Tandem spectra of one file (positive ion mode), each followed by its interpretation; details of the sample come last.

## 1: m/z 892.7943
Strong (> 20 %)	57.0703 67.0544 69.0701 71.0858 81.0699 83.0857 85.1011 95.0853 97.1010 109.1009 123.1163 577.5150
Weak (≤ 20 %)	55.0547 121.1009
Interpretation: Tentatively CCCCCC=CCC=CCCCCCCCC(=O)OCC(CO)OC(=O)CCCCCCCC(CCCCCCCCC)OC(=O)CCCCCCCCCCCCCCC or a related isomer (C55H102O7, [M+NH4]+). Estimated probability 0.51. Retention 680 s.
Peak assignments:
- 123.1163 = C9H15+
- 121.1009 = C9H13+
- 109.1009 = C8H13+
- 97.1010 = C7H13+
- 95.0853 = C7H11+
- 85.1011 = C6H13+
- 83.0857 = C6H11+
- 81.0699 = C6H9+
- 71.0858 = C5H11+
- 69.0701 = C5H9+
- 67.0544 = C5H7+
- 57.0703 = C4H9+
- 55.0547 = C4H7+

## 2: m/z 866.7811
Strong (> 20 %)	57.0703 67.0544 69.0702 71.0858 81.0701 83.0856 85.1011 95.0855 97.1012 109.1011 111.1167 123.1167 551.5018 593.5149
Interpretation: C53H104NO7+; most likely C53H100O7 as [M+NH4]+. No structure assigned. Likely class: Glycerolipids. Estimated probability 0.96. Retention 683 s.
Peak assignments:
- 593.5149 = C37H69O5+
- 551.5018 = C35H67O4+
- 123.1167 = C9H15+
- 111.1167 = C8H15+
- 109.1011 = C8H13+
- 97.1012 = C7H13+
- 95.0855 = C7H11+
- 85.1011 = C6H13+
- 83.0856 = C6H11+
- 81.0701 = C6H9+
- 71.0858 = C5H11+
- 69.0702 = C5H9+
- 67.0544 = C5H7+
- 57.0703 = C4H9+

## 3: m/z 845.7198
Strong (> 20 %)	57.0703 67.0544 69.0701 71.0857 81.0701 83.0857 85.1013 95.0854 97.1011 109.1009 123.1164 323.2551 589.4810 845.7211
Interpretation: Ion formula probably C51H98NaO7+. Another ion of the same compound would help confirm this. Estimated probability 0.81. Retention 694 s.
Peak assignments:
- 845.7211 = precursor
- 589.4810 = C35H66NaO5+
- 323.2551 = C18H36NaO3+
- 123.1164 = C9H15+
- 109.1009 = C8H13+
- 97.1011 = C7H13+
- 95.0854 = C7H11+
- 85.1013 = C6H13+
- 83.0857 = C6H11+
- 81.0701 = C6H9+
- 71.0857 = C5H11+
- 69.0701 = C5H9+
- 67.0544 = C5H7+
- 57.0703 = C4H9+

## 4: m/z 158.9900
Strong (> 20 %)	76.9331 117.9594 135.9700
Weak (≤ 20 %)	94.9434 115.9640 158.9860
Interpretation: Reads as inorganic or metal-containing ion. Estimated probability 0.80. Retention 714 s.

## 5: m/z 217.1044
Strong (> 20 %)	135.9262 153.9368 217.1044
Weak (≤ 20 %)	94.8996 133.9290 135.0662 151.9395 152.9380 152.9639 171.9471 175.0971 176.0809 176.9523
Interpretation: Reads as inorganic or metal-containing ion. This scan alone may not settle the call. Estimated probability 0.78. Retention 716 s.

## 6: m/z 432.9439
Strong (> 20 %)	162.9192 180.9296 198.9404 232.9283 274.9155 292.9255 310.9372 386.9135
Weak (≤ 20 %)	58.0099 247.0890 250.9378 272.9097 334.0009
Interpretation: Reads as inorganic or metal-containing ion. Estimated probability 0.65. Retention 718 s.

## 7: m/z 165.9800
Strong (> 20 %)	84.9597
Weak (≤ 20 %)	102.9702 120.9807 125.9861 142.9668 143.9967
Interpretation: Reads as inorganic or metal-containing ion. Estimated probability 0.80. Retention 725 s.

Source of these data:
MS platform: Q Exactive
Run type: blank
Method: C18 RP-UHPLC positive, Q Exactive
Dataset: cheese cultures - Jan 2018
